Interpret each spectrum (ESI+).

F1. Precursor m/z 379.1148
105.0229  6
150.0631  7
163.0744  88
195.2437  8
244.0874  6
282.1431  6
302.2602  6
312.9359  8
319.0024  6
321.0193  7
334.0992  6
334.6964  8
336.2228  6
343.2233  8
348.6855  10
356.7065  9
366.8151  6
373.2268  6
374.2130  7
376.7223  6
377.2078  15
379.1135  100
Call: Ion formula probably C20H20NaO6+. (p = 0.55). tR 271 s.
Peaks:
- 163.0744: C10H11O2+
- 379.1135: precursor

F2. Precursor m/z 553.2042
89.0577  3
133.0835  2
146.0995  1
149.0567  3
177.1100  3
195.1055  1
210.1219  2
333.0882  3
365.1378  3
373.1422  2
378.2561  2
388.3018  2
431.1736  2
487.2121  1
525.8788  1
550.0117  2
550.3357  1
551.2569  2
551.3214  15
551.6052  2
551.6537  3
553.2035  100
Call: Neutral losses: C6H12O6 to 373.1422. Fragments with one fitting formula: 89.0577 C4H9O2+. Formula: undetermined. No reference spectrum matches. tR 272 s.

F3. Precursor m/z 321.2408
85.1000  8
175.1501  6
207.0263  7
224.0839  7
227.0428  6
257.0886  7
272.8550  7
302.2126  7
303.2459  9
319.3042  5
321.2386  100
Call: Ion formula probably C20H33O3+. This scan alone may not settle the call. tR 272 s.

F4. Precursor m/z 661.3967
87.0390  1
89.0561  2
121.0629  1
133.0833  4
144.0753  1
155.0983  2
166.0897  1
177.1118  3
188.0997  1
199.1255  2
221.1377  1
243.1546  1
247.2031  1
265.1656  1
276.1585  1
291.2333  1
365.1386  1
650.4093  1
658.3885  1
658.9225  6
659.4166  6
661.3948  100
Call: Ion formula probably C30H61O15+. tR 278 s.

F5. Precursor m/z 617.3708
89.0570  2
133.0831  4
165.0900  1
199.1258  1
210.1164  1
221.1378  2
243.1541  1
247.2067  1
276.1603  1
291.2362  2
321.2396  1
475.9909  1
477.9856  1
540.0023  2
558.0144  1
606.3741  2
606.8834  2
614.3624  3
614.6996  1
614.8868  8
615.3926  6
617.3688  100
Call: Ion formula probably C28H57O14+. This scan alone may not settle the call. tR 279 s.

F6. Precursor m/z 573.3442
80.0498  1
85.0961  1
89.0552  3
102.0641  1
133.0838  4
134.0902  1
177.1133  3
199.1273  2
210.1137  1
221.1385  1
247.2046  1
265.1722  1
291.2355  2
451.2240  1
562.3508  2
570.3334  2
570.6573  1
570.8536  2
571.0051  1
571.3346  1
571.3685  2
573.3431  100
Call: Fragments with one fitting formula: 102.0641 C3H8N3O+, 80.0498 C5H6N+. Formula: undetermined. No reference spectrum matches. tR 279 s.

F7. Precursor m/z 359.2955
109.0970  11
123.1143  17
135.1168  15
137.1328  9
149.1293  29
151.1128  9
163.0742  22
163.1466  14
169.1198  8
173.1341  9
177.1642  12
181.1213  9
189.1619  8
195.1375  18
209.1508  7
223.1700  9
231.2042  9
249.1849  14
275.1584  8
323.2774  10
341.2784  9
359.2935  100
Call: Ion formula probably C24H39O2+. tR 280 s.

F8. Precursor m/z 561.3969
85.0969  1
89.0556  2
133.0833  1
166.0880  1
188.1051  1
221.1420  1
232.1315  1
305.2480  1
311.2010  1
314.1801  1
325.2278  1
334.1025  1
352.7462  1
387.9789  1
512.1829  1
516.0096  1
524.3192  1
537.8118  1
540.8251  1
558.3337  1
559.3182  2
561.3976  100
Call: Ion formula probably C28H58NaO9+. tR 282 s.

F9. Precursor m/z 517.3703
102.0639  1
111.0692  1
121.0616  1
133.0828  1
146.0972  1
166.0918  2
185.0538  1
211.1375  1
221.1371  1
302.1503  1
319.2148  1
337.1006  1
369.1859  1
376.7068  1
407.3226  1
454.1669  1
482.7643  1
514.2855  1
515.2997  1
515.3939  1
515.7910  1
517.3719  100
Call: Ion formula probably C26H54NaO8+. This scan alone may not settle the call. tR 283 s.

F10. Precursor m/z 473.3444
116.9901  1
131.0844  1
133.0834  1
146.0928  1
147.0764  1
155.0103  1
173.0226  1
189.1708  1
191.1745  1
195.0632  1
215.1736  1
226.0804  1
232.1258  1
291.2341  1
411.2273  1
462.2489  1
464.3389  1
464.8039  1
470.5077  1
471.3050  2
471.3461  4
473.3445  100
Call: Ion formula probably C26H49O7+. This scan alone may not settle the call. tR 283 s.

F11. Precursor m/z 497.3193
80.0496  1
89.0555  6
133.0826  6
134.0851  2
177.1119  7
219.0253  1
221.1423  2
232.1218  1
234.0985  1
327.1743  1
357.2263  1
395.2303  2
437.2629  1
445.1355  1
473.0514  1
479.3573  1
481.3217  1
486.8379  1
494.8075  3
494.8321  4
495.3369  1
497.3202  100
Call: Fragments with one fitting formula: 80.0496 C5H6N+. Formula: undetermined. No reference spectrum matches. tR 286 s.

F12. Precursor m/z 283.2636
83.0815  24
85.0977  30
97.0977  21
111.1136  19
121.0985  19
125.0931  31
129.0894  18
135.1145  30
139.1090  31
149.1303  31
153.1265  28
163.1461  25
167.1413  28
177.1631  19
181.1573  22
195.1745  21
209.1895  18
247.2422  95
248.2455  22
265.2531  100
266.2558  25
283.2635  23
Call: Ion C18H35O2+, likely [M+H]+ of C18H34O2; structure open. Class: Fatty Acyls. (p = 0.76). tR 287 s.
Peaks:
- 129.0894: C7H13O2+
- 135.1145: C10H15+
- 149.1303: C11H17+
- 153.1265: C10H17O+
- 167.1413: C11H19O+
- 181.1573: C12H21O+
- 195.1745: C13H23O+ (C5H12O lost)
- 209.1895: C14H25O+ (C4H10O lost)
- 247.2422: C18H31+ (2 H2O lost)
- 265.2531: C18H33O+ (H2O lost)
- 283.2635: precursor

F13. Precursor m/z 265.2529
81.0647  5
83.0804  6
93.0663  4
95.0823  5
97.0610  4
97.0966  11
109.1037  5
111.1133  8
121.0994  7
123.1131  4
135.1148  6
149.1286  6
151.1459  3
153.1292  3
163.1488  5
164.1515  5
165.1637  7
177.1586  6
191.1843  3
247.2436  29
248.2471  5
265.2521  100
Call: Composition C18H33O+; not identified further. This scan alone may not settle the call. tR 287 s.

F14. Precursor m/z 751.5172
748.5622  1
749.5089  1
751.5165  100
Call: Composition C37H76NaO13+; not identified further. Another ion of the same compound would help confirm this. tR 288 s.

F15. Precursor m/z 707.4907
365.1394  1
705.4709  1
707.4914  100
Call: Ion formula probably C35H72NaO12+. Another ion of the same compound would help confirm this. tR 289 s.

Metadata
Organism: Homo sapiens
Mass spectrometer: maXis
Material: feces
Clinical group: healthy
Study: DrugMetabolism
Repository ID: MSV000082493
